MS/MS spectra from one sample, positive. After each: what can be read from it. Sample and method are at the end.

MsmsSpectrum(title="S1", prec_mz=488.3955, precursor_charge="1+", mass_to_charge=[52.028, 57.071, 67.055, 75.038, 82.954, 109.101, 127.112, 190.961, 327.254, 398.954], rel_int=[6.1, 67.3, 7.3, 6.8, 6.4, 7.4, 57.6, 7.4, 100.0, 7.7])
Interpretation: Tentative composition C27H54NO6+. Retention 387 s.
Assigned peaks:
  m/z 57.071 C4H9+
  m/z 67.055 C5H7+
  m/z 109.101 C8H13+
  m/z 127.112 C8H15O+
  m/z 327.254 C19H35O4+ (loss of C8H19NO2)

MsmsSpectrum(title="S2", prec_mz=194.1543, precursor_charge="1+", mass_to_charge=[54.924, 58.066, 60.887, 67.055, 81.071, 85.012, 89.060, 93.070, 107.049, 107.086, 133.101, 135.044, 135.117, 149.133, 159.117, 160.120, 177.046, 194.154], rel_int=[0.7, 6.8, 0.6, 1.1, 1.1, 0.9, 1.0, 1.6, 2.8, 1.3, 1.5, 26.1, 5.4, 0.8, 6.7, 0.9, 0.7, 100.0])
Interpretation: Likely formula C12H19NO ([M+H]+, ion C12H20NO+). Retention 401 s.

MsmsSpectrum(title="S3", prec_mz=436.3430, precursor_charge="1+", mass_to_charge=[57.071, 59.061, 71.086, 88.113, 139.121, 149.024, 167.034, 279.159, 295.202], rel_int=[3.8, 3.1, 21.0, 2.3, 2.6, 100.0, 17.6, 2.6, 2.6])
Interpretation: Likely formula C26H42O4 ([M+NH4]+, ion C26H46NO4+). Likely class: Benzene and substituted derivatives. Retention 387 s.
Assigned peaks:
  m/z 71.086 C5H11+
  m/z 149.024 C8H5O3+
  m/z 167.034 C8H7O4+
Chance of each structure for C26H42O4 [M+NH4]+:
  Dinonyl phthalate, CCCCCCCCCOC(=O)c1ccccc1C(=O)OCCCCCCCCC, p=11%
  Octyl decyl phthalate, CCCCCCCCCCOC(=O)c1ccccc1C(=O)OCCCCCCCC, p=5%
  1-O-heptyl 2-O-undecyl benzene-1,2-dicarboxylate, CCCCCCCCCCCOC(=O)c1ccccc1C(=O)OCCCCCCC, p=4%
  bis(2-ethylheptyl) benzene-1,2-dicarboxylate, CCCCCC(CC)COC(=O)c1ccccc1C(=O)OCC(CC)CCCCC, p=3%
  none of these, p=77%

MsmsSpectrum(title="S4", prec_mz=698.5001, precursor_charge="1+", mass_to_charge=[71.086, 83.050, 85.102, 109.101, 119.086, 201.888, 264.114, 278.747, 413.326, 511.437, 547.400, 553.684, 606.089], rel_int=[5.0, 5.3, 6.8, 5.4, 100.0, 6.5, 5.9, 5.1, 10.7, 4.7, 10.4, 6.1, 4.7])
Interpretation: Likely formula C42H64O7 ([M+NH4]+, ion C42H68NO7+). This scan alone may not settle the call. Retention 368 s.
Assigned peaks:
  m/z 71.086 C5H11+
  m/z 83.050 C5H7O+
  m/z 85.102 C6H13+
  m/z 109.101 C8H13+
  m/z 119.086 C9H11+
  m/z 511.437 C31H59O5+ (loss of C11H9NO2)
  m/z 547.400 C33H55O6+ (loss of C9H13NO)
Chance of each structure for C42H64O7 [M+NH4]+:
  CCCCCCCCCCCCCCCCCC(=O)OCC(O)C1OC(c2ccc(C)c(C)c2)OC2COC(c3ccc(C)c(C)c3)OC21, p=38%
  none of these, p=62%

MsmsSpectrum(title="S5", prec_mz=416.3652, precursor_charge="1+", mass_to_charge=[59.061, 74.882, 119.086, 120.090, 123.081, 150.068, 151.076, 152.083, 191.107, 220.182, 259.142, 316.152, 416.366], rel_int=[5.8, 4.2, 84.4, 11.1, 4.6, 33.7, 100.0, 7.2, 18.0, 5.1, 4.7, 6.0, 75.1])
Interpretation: Fragments with one fitting formula: 119.086 C9H11+, 59.061 C2H7N2+. No formula scored well. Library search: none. Retention 437 s.

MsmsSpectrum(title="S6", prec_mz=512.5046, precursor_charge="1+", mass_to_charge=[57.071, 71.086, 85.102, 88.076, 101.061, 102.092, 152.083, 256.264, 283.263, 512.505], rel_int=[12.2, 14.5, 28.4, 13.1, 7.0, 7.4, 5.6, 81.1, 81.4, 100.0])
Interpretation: Composition C32H66NO3+; not identified further. Likely class: Fatty Acyls. Retention 383 s.
Assigned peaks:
  m/z 57.071 C4H9+
  m/z 71.086 C5H11+
  m/z 85.102 C6H13+
  m/z 101.061 C5H9O2+
  m/z 256.264 C16H34NO+
  m/z 512.505 C32H66NO3+ precursor

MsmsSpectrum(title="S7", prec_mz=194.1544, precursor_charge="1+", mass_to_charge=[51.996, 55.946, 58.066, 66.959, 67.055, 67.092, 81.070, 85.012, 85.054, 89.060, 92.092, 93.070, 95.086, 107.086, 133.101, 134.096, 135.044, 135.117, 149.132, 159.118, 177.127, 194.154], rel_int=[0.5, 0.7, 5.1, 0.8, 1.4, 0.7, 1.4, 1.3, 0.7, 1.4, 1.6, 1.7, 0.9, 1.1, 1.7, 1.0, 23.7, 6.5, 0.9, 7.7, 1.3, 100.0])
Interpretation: Likely formula C12H19NO ([M+H]+, ion C12H20NO+). Retention 429 s.

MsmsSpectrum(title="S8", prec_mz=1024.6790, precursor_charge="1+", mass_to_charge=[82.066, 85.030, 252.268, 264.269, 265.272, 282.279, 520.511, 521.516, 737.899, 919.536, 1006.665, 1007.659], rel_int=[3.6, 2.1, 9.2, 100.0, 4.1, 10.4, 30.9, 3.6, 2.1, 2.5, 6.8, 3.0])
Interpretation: Likely formula C52H97NO18 ([M+H]+, ion C52H98NO18+). Likely class: Sphingolipids. This scan alone may not settle the call. Retention 430 s.
Assigned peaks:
  m/z 264.269 C18H34N+
  m/z 282.279 C18H36NO+
Chance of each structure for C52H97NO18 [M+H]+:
  CCCCCCCCCCCCCC=CC(O)C(COC1OC(CO)C(OC2OC(CO)C(OC3OC(CO)C(O)C(O)C3O)C(O)C2O)C(O)C1O)NC(=O)CCCCCCCCCCCCCCC, p=30%
  iGb3Cer d18:1/16:0, CCCCCCCCCCCCCC=CC(O)C(COC1OC(CO)C(OC2OC(CO)C(O)C(OC3OC(CO)C(O)C(O)C3O)C2O)C(O)C1O)NC(=O)CCCCCCCCCCCCCCC, p=14%
  CCCCCCCCCCCCCC=CC(O)C(COC1OC(COC2OC(COC3OC(CO)C(O)C(O)C3O)C(O)C(O)C2O)C(O)C(O)C1O)NC(=O)CCCCCCCCCCCCCCC, p=7%
  none of these, p=49%

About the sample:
Organism: Homo sapiens
Study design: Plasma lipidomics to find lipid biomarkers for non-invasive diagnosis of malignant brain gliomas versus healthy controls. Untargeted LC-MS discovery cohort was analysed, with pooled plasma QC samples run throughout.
Method: positive mode (ESI+)
Extract: chloroform/methanol (2:1)
Material: plasma
Project: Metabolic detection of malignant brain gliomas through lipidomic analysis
